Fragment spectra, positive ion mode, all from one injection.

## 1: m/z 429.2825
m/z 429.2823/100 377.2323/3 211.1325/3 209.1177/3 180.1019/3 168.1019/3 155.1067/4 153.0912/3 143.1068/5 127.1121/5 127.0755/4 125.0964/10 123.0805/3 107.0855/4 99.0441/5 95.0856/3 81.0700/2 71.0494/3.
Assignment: Small ions: 155.1067 C9H15O2+, 143.1068 C8H15O2+, 127.1121 C8H15O+, 127.0755 C7H11O2+, 125.0964 C8H13O+, 123.0805 C8H11O+, 107.0855 C8H11+, 99.0441 C5H7O2+, 95.0856 C7H11+, 81.0700 C6H9+, 71.0494 C4H7O+. RT 3.9 min.

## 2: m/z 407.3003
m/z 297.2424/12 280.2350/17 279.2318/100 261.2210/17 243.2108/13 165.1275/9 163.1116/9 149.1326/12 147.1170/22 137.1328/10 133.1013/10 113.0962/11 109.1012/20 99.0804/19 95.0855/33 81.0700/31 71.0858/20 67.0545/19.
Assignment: Ion C21H43O7+, likely [M+H]+ of C21H42O7; structure open. Class: Fatty Acyls. RT 3.9 min.
Annotated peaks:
  297.2424 = C18H33O3+ (loss of C3H10O4)
  279.2318 = C18H31O2+ (loss of C3H12O5)
  261.2210 = C18H29O+ (loss of C3H14O6)
  243.2108 = C18H27+ (loss of C3H16O7)
  165.1275 = C11H17O+
  163.1116 = C11H15O+
  149.1326 = C11H17+
  147.1170 = C11H15+
  137.1328 = C10H17+
  133.1013 = C10H13+
  113.0962 = C7H13O+
  109.1012 = C8H13+
  99.0804 = C6H11O+
  95.0855 = C7H11+
  81.0700 = C6H9+
  71.0858 = C5H11+
  67.0545 = C5H7+

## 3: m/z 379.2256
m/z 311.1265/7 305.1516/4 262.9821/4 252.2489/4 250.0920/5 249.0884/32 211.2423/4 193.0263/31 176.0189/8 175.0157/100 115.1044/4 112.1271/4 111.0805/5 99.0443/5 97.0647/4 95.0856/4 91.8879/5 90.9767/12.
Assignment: Small ions: 111.0805 C7H11O+, 99.0443 C5H7O2+. RT 5.2 min.

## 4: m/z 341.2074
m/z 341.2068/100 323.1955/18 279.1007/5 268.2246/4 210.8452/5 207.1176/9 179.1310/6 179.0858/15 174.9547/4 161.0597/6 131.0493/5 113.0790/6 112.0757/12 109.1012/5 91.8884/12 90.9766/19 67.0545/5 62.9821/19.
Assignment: Small ions: 112.0757 C6H10NO+, 109.1012 C8H13+, 67.0545 C5H7+. RT 5.4 min.

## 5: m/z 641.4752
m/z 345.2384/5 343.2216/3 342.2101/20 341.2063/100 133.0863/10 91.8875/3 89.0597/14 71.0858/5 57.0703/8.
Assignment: Small ions: 133.0863 C6H13O3+, 89.0597 C4H9O2+, 71.0858 C5H11+, 57.0703 C4H9+. Formula candidates: C35H65N2O8+ (78% of fragment height). RT 6.0 min.

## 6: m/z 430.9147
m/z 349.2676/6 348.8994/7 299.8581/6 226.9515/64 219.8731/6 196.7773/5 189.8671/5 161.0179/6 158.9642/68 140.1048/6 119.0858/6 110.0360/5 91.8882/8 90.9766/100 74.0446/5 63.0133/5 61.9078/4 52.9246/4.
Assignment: Likely salt cluster ion: C6H6O12Na7+. RT 8.1 min.

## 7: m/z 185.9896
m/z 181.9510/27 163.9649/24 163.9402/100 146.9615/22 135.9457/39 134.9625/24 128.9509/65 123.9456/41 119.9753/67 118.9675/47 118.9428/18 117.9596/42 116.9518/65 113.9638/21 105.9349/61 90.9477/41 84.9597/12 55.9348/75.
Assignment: Reads as inorganic or metal-containing ion. RT 8.6 min.

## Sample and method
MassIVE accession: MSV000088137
